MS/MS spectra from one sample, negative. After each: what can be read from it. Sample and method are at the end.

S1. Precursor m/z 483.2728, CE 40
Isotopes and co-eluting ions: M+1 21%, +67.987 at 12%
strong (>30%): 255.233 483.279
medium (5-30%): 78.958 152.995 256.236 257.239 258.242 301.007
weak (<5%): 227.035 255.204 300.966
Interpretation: Best ion formula, uncertain: C22H44O9P-. A better scan would help confirm this. Retention time: 577 s.

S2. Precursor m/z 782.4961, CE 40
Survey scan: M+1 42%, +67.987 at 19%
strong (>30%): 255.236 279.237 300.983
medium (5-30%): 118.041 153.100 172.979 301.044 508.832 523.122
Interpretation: Best ion formula, uncertain: C42H73NO10P-. A better scan would help confirm this. Much of the strong signal is not assigned to this ion. Retention time: 577 s.

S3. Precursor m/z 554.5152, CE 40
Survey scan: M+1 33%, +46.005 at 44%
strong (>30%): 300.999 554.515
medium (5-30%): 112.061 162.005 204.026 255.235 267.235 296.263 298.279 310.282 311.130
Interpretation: Ion formula C34H68NO4-; adduct and structure open. Much of the strong signal is not assigned to this ion. Retention time: 576 s.

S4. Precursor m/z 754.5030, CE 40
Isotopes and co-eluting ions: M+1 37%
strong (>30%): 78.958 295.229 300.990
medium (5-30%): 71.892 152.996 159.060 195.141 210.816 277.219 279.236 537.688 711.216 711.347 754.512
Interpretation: Best ion formula, uncertain: C41H73NO9P-. A better scan would help confirm this. Retention time: 576 s.

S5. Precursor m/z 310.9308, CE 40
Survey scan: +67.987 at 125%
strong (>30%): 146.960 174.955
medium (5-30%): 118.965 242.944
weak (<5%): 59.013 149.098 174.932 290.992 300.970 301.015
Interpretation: Reads as inorganic or metal-containing ion. Estimated probability 0.80. Retention time: 576 s.

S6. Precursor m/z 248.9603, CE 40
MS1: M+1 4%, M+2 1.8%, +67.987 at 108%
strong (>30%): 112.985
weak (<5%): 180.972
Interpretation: Ion formula C10H2O6P-; adduct and structure open. May be an in-source fragment. Much of the strong signal is not assigned to this ion. Retention time: 578 s.

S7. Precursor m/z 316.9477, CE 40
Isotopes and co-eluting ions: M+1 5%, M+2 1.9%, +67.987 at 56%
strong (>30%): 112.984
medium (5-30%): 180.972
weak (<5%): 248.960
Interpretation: Reads as salt cluster ion (C5HO6F6Na2-). Estimated probability 0.95. Retention time: 577 s.

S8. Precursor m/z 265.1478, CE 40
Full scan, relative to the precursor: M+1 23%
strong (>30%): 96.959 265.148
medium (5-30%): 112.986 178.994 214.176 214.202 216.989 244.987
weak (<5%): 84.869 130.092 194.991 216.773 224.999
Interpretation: Candidate ion formulas, none certain: C12H25O4S-, score 0.10. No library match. Retention time: 578 s.

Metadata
Source: Triticum aestivum
Mass spectrometer: Thermo Q Exactive HF-X Orbitrap
Method: negative polarity, C18
Material: grain
Extract: 80% methanol
Strain: Zhengmai 7698
This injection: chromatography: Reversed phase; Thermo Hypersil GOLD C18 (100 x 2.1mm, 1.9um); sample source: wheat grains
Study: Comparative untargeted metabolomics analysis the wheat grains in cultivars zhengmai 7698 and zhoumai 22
